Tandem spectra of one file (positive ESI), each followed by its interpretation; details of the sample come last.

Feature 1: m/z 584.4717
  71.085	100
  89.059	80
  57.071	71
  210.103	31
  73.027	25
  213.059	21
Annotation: Ion C30H66NO9+, likely [M+NH4]+ of C30H62O9; structure open. RT = 388 s.
Peaks:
71.085: C5H11+
89.059: C4H9O2+
Ranked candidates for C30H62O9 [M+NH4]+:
CCCCCCCCCCCCCCOCCOCCOCCOCCOCCOCCOCCOCCO (0.49)
CCCCCCCCCCCCOCCOCCOCCOCCOCCOCCOCCOCCOCC (0.12)
CCCCCCCCCCCCOCC(C)OCC(C)OCCOCCOCCOCCOCCOCCO (0.03)
not listed (0.36)

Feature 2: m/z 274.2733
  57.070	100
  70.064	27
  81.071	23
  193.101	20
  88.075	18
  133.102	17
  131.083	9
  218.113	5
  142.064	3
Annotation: Best ion formula, uncertain: C16H36NO2+. This scan alone may not settle the call. RT = 385 s.
Peaks:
57.070: C4H9+
88.075: C4H10NO+
Ranked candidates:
Palmitic acid, CCCCCCCCCCCCCCCC(=O)O as [M+NH4]+ (0.28)
Lauryldiethanolamine, CCCCCCCCCCCCN(CCO)CCO as [M+H]+ (0.05)
not listed (0.67)

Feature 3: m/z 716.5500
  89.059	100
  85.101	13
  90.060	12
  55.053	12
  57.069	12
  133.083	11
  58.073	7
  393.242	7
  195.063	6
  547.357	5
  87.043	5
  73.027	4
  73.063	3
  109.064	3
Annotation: Best ion formula, uncertain: C36H78NO12+. This scan alone may not settle the call. RT = 385 s.
Peaks:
85.101: C6H13+
89.059: C4H9O2+
Ranked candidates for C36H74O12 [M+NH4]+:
CCCCCCCCCCCCCCOCCOCCOCCOCCOCCOCCOCCOCCOCCOCCOCCO (0.23)
CCCCCCCCCCCCOCC(CC)OCCOCCOCCOCCOCCOCCOCCOCCOCCOCCO (0.04)
CCCCCCCCOCCOCCOCCOCCOCCOCCOCCOCCOCCOCCOCCOCCCCCC (0.03)
not listed (0.70)

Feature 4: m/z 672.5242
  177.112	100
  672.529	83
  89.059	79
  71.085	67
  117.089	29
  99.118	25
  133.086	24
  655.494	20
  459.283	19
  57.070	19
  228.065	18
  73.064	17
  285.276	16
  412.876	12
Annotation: Ion C34H74NO11+, likely [M+NH4]+ of C34H70O11; structure open. RT = 387 s.
Peaks:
57.070: C4H9+
71.085: C5H11+
73.064: C4H9O+
89.059: C4H9O2+
133.086: C6H13O3+
177.112: C8H17O4+
672.529: C34H74NO11+ precursor
Ranked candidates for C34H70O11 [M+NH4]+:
CCCCCCCCCCCCCCOCCOCCOCCOCCOCCOCCOCCOCCOCCOCCO (0.38)
CCCCCCCOCCOCCOCCOCCOCCOCCOCCOCCOCCOCCOCCCCCCC (0.18)
CCCCCCCCOCCOCCOCCOCCOCCOCCOCCOCCOCCOCCOCCCCCC (0.03)
not listed (0.41)

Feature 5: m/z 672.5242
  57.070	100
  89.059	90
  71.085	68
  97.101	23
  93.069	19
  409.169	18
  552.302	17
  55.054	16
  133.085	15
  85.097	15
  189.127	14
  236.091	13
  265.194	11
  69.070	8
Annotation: Ion C34H74NO11+, likely [M+NH4]+ of C34H70O11; structure open. RT = 387 s.
Peaks:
55.054: C4H7+
57.070: C4H9+
69.070: C5H9+
71.085: C5H11+
89.059: C4H9O2+
93.069: C7H9+
97.101: C7H13+
133.085: C6H13O3+
189.127: C13H17O+
236.091: C12H14NO4+
265.194: C20H25+
Ranked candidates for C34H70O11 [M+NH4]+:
CCCCCCCCCCCCCCOCCOCCOCCOCCOCCOCCOCCOCCOCCOCCO (0.46)
CCCCCCCCCCCCOCCOCCOCCOCCOCCOCCOCCOCCOCCOCCOCC (0.09)
not listed (0.45)

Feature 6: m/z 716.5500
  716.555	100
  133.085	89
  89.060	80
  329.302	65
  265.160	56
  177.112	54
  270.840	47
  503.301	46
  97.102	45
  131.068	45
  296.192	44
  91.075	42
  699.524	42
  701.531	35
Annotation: Best ion formula, uncertain: C36H78NO12+. RT = 388 s.
Peaks:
89.060: C4H9O2+
91.075: C4H11O2+
97.102: C7H13+
133.085: C6H13O3+
177.112: C8H17O4+
265.160: C19H21O+
699.524: C36H75O12+ (loss of NH3)
716.555: C36H78NO12+ precursor

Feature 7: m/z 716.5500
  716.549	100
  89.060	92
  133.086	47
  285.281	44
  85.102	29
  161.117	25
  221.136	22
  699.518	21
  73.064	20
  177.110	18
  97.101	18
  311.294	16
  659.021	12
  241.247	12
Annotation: Ion C36H78NO12+, likely [M+NH4]+ of C36H74O12; structure open. RT = 386 s.
Peaks:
89.060: C4H9O2+
97.101: C7H13+
133.086: C6H13O3+
161.117: C8H17O3+
311.294: C20H39O2+
716.549: C36H78NO12+ precursor
Ranked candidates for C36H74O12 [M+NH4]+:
CCCCCCCCCCCCCCOCCOCCOCCOCCOCCOCCOCCOCCOCCOCCOCCO (0.36)
CCCCCCCCCCCCOCC(CC)OCCOCCOCCOCCOCCOCCOCCOCCOCCOCCO (0.07)
CCCCCCCCOCCOCCOCCOCCOCCOCCOCCOCCOCCOCCOCCOCCCCCC (0.04)
CCCCCCCCCCCCOCCCCOCCOCCOCCOCCOCCOCCOCCOCCOCCOCCO (0.04)
not listed (0.49)

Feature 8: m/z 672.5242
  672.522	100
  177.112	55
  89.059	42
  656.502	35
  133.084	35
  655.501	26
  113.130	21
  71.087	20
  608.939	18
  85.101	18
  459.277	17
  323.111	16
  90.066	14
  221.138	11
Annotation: Ion C34H74NO11+, likely [M+NH4]+ of C34H70O11; structure open. RT = 386 s.
Peaks:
85.101: C6H13+
89.059: C4H9O2+
177.112: C8H17O4+
221.138: C10H21O5+
459.277: C20H43O11+
655.501: C34H71O11+ (loss of NH3)
672.522: C34H74NO11+ precursor
Ranked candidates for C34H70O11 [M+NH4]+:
CCCCCCCCCCCCCCOCCOCCOCCOCCOCCOCCOCCOCCOCCOCCO (0.38)
CCCCCCCCOCCOCCOCCOCCOCCOCCOCCOCCOCCOCCOCCCCCC (0.14)
CCCCCCCOCCOCCOCCOCCOCCOCCOCCOCCOCCOCCOCCCCCCC (0.04)
CCCCCCCCCCOCCOCCOCCOCCOCCOCCOCCOCCOCCOCCOCCCC (0.03)
not listed (0.41)

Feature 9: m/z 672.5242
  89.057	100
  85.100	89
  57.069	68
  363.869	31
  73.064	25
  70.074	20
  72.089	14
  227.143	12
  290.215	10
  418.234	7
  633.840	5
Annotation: Best ion formula, uncertain: C34H74NO11+. RT = 386 s

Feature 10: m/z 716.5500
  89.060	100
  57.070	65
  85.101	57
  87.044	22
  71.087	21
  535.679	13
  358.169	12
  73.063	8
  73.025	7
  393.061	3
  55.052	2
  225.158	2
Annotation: Best ion formula, uncertain: C36H78NO12+. RT = 388 s.
Peaks:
57.070: C4H9+
85.101: C6H13+
87.044: C4H7O2+
89.060: C4H9O2+
358.169: C13H28NO10+
Ranked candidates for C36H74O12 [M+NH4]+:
CCCCCCCCCCCCCCOCCOCCOCCOCCOCCOCCOCCOCCOCCOCCOCCO (0.42)
not listed (0.58)

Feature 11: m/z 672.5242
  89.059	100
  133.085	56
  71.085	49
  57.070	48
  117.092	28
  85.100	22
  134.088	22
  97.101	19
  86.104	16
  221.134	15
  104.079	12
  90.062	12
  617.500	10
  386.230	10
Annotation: Ion C34H74NO11+, likely [M+NH4]+ of C34H70O11; structure open. This scan alone may not settle the call. RT = 385 s.
Peaks:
57.070: C4H9+
71.085: C5H11+
89.059: C4H9O2+
97.101: C7H13+
117.092: C6H13O2+
133.085: C6H13O3+
Ranked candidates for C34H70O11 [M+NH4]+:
CCCCCCCCCCCCCCOCCOCCOCCOCCOCCOCCOCCOCCOCCOCCO (0.33)
CCCCCCCCCCCCOCCOCCOCCOCCOCCOCCOCCOCCOCCOCCOCC (0.07)
not listed (0.60)

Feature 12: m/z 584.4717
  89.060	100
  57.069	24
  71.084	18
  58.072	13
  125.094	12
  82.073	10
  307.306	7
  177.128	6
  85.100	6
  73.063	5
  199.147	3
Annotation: Ion C30H66NO9+, likely [M+NH4]+ of C30H62O9; structure open. Class: Organooxygen compounds. This scan alone may not settle the call. RT = 388 s.
Peaks:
57.069: C4H9+
85.100: C6H13+
89.060: C4H9O2+
Ranked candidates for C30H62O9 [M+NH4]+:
CCCCCCCCCCCCCCOCCOCCOCCOCCOCCOCCOCCOCCO (0.35)
CCCCCCCCCCCCOCCOCCOCCOCCOCCOCCOCCOCCOCC (0.09)
not listed (0.56)

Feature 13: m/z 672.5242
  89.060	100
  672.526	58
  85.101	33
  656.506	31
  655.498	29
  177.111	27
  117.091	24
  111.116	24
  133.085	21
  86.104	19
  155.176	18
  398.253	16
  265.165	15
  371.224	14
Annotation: Ion C34H74NO11+, likely [M+NH4]+ of C34H70O11; structure open. RT = 385 s.
Peaks:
85.101: C6H13+
89.060: C4H9O2+
111.116: C8H15+
117.091: C6H13O2+
133.085: C6H13O3+
177.111: C8H17O4+
265.165: C12H25O6+
655.498: C34H71O11+ (loss of NH3)
672.526: C34H74NO11+ precursor
Ranked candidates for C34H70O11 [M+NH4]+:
CCCCCCCCCCCCCCOCCOCCOCCOCCOCCOCCOCCOCCOCCOCCO (0.30)
CCCCCCCCOCCOCCOCCOCCOCCOCCOCCOCCOCCOCCOCCCCCC (0.13)
CCCCCCCCCCOCCOCCOCCOCCOCCOCCOCCOCCOCCOCCOCCCC (0.04)
CCCCCCCOCCOCCOCCOCCOCCOCCOCCOCCOCCOCCOCCCCCCC (0.04)
not listed (0.49)

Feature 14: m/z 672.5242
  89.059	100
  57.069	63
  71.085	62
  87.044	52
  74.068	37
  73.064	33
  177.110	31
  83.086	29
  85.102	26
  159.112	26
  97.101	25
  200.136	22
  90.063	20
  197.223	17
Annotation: Tentatively CCCCCCCCCCCCCCOCCOCCOCCOCCOCCOCCOCCOCCOCCOCCO or a related isomer (C34H70O11, [M+NH4]+). RT = 384 s.
Peaks:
57.069: C4H9+
71.085: C5H11+
73.064: C4H9O+
83.086: C6H11+
85.102: C6H13+
87.044: C4H7O2+
89.059: C4H9O2+
97.101: C7H13+
Ranked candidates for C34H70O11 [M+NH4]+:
CCCCCCCCCCCCCCOCCOCCOCCOCCOCCOCCOCCOCCOCCOCCO (0.56)
not listed (0.44)

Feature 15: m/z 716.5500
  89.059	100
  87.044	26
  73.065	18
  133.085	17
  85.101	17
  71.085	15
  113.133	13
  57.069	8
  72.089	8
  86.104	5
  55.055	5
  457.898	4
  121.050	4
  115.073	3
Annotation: Tentatively CCCCCCCCCCCCCCOCCOCCOCCOCCOCCOCCOCCOCCOCCOCCOCCO or a related isomer (C36H74O12, [M+NH4]+). Class: Organooxygen compounds. RT = 385 s.
Peaks:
55.055: C4H7+
57.069: C4H9+
71.085: C5H11+
73.065: C4H9O+
85.101: C6H13+
87.044: C4H7O2+
89.059: C4H9O2+
113.133: C8H17+
121.050: C4H9O4+
133.085: C6H13O3+
Ranked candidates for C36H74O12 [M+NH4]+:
CCCCCCCCCCCCCCOCCOCCOCCOCCOCCOCCOCCOCCOCCOCCOCCO (0.50)
not listed (0.50)

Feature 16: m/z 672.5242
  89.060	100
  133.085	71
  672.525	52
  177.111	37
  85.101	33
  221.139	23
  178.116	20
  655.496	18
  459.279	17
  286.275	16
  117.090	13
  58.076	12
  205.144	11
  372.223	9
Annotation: Ion C34H74NO11+, likely [M+NH4]+ of C34H70O11; structure open. RT = 384 s.
Peaks:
85.101: C6H13+
89.060: C4H9O2+
117.090: C6H13O2+
133.085: C6H13O3+
177.111: C8H17O4+
205.144: C10H21O4+
221.139: C10H21O5+
286.275: C17H36NO2+
372.223: C15H34NO9+
459.279: C20H43O11+
655.496: C34H71O11+ (loss of NH3)
672.525: C34H74NO11+ precursor
Ranked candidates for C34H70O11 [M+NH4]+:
CCCCCCCCCCCCCCOCCOCCOCCOCCOCCOCCOCCOCCOCCOCCO (0.19)
not listed (0.81)

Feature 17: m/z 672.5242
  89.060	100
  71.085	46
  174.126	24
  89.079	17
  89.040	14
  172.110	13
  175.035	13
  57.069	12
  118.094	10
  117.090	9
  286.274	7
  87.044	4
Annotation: Best ion formula, uncertain: C34H74NO11+. RT = 385 s.
Peaks:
57.069: C4H9+
71.085: C5H11+
89.060: C4H9O2+
117.090: C6H13O2+
286.274: C17H36NO2+
Ranked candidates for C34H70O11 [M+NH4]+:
CCCCCCCCCCCCCCOCCOCCOCCOCCOCCOCCOCCOCCOCCOCCO (0.29)
not listed (0.71)

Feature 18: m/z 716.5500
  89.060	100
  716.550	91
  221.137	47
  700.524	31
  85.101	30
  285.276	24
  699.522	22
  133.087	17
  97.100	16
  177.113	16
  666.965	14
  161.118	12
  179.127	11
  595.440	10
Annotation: Best ion formula, uncertain: C36H78NO12+. RT = 384 s.
Peaks:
85.101: C6H13+
89.060: C4H9O2+
97.100: C7H13+
133.087: C6H13O3+
161.118: C8H17O3+
177.113: C8H17O4+
179.127: C8H19O4+
221.137: C10H21O5+
699.522: C36H75O12+ (loss of NH3)
700.524: C35H74NO12+ (loss of CH4)
716.550: C36H78NO12+ precursor

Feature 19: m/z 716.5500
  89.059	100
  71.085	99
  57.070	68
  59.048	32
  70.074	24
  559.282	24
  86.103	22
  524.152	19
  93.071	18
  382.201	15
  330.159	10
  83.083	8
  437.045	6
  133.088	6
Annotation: Best ion formula, uncertain: C36H78NO12+. This scan alone may not settle the call. RT = 389 s.
Peaks:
57.070: C4H9+
59.048: C3H7O+
71.085: C5H11+
89.059: C4H9O2+
93.071: C7H9+
Ranked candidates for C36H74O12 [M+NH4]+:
CCCCCCCCCCCCCCOCCOCCOCCOCCOCCOCCOCCOCCOCCOCCOCCO (0.23)
CCCCCCCCCCCCOCC(CC)OCCOCCOCCOCCOCCOCCOCCOCCOCCOCCO (0.04)
CCCCCCCCOCCOCCOCCOCCOCCOCCOCCOCCOCCOCCOCCOCCCCCC (0.03)
not listed (0.70)

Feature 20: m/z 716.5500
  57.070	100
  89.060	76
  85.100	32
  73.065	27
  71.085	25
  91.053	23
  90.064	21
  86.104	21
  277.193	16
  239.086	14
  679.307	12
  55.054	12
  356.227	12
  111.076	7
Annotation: Ion C36H78NO12+, likely [M+NH4]+ of C36H74O12; structure open. RT = 387 s.
Peaks:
55.054: C4H7+
57.070: C4H9+
71.085: C5H11+
73.065: C4H9O+
89.060: C4H9O2+
356.227: C15H34NO8+
Ranked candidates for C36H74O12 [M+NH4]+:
CCCCCCCCCCCCCCOCCOCCOCCOCCOCCOCCOCCOCCOCCOCCOCCO (0.27)
CCCCCCCCCCCCOCCOCCOCCOCCOCCOCCOCCOCCOCCOCCOCCOCC (0.05)
not listed (0.68)

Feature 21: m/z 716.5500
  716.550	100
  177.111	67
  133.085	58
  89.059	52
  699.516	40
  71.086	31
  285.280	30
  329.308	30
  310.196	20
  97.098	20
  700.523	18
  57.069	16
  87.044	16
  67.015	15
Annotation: Best ion formula, uncertain: C36H78NO12+. Class: Organooxygen compounds. RT = 387 s.
Peaks:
57.069: C4H9+
71.086: C5H11+
87.044: C4H7O2+
89.059: C4H9O2+
133.085: C6H13O3+
177.111: C8H17O4+
285.280: C18H37O2+
329.308: C23H39N+•
700.523: C35H74NO12+ (loss of CH4)
716.550: C36H78NO12+ precursor

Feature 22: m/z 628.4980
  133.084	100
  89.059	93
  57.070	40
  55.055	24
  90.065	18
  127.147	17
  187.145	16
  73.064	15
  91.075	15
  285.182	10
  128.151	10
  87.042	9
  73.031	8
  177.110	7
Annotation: Ion formula C32H70NO10+; adduct and structure open. This scan alone may not settle the call. RT = 386 s

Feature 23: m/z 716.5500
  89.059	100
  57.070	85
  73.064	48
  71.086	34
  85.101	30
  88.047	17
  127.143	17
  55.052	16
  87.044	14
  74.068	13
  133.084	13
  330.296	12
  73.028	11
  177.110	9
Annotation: Ion C36H78NO12+, likely [M+NH4]+ of C36H74O12; structure open. RT = 389 s.
Peaks:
57.070: C4H9+
71.086: C5H11+
73.028: C3H5O2+
73.064: C4H9O+
85.101: C6H13+
87.044: C4H7O2+
89.059: C4H9O2+
Ranked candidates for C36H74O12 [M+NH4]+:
CCCCCCCCCCCCCCOCCOCCOCCOCCOCCOCCOCCOCCOCCOCCOCCO (0.35)
not listed (0.65)

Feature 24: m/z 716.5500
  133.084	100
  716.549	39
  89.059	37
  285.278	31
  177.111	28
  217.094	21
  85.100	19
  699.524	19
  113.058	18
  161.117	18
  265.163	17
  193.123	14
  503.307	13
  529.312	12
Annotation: Best ion formula, uncertain: C36H78NO12+. RT = 389 s.
Peaks:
85.100: C6H13+
89.059: C4H9O2+
161.117: C8H17O3+
193.123: C12H17O2+
265.163: C12H25O6+
285.278: C18H37O2+
503.307: C22H47O12+
699.524: C36H75O12+ (loss of NH3)
716.549: C36H78NO12+ precursor

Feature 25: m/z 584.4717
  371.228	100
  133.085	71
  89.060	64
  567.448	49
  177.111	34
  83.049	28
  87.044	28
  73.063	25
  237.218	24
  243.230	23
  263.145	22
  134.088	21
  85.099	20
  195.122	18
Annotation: Tentatively CCCCCCCCCCCCCCOCCOCCOCCOCCOCCOCCOCCOCCO or a related isomer (C30H62O9, [M+NH4]+). RT = 387 s.
Peaks:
83.049: C5H7O+
87.044: C4H7O2+
89.060: C4H9O2+
177.111: C8H17O4+
195.122: C8H19O5+
371.228: C16H35O9+
567.448: C30H63O9+ (loss of NH3)
Ranked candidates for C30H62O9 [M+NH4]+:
CCCCCCCCCCCCCCOCCOCCOCCOCCOCCOCCOCCOCCO (0.69)
not listed (0.31)

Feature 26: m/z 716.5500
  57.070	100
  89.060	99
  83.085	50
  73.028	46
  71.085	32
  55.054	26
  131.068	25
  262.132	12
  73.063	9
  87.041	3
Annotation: Best ion formula, uncertain: C36H78NO12+. RT = 386 s.
Peaks:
55.054: C4H7+
57.070: C4H9+
71.085: C5H11+
73.028: C3H5O2+
83.085: C6H11+
89.060: C4H9O2+
Ranked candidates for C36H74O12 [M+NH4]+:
CCCCCCCCCCCCCCOCCOCCOCCOCCOCCOCCOCCOCCOCCOCCOCCO (0.34)
not listed (0.66)

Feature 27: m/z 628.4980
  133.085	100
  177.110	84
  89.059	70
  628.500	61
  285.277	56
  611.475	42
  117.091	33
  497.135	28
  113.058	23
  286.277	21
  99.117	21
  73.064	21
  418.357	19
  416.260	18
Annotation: Ion C32H70NO10+, likely [M+NH4]+ of C32H66O10; structure open. RT = 386 s

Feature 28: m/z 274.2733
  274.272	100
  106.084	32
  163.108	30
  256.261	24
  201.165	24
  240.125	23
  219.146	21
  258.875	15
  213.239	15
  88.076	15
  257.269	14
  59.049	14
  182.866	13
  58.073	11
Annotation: Ion formula C16H36NO2+; adduct and structure open. This scan alone may not settle the call. Some main peaks are unassigned, so the spectrum may be mixed. RT = 388 s

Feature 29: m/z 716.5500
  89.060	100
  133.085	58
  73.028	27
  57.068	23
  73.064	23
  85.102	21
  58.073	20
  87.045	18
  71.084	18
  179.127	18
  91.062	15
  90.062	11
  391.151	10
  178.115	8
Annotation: Best ion formula, uncertain: C36H78NO12+. This scan alone may not settle the call. RT = 387 s.
Peaks:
73.028: C3H5O2+
73.064: C4H9O+
85.102: C6H13+
89.060: C4H9O2+
179.127: C8H19O4+
Ranked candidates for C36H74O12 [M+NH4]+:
CCCCCCCCCCCCCCOCCOCCOCCOCCOCCOCCOCCOCCOCCOCCOCCO (0.23)
CCCCCCCCCCCCOCC(CC)OCCOCCOCCOCCOCCOCCOCCOCCOCCOCCO (0.04)
CCCCCCCCOCCOCCOCCOCCOCCOCCOCCOCCOCCOCCOCCOCCCCCC (0.03)
not listed (0.70)

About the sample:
Source: Tunicata
Acquired on: 6545 Q-TOF LC/MS
Preparation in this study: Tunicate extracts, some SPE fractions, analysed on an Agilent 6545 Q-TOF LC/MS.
This injection: method: Agilent 6545 Q-TOF LC/MS; material: tunicate
Title: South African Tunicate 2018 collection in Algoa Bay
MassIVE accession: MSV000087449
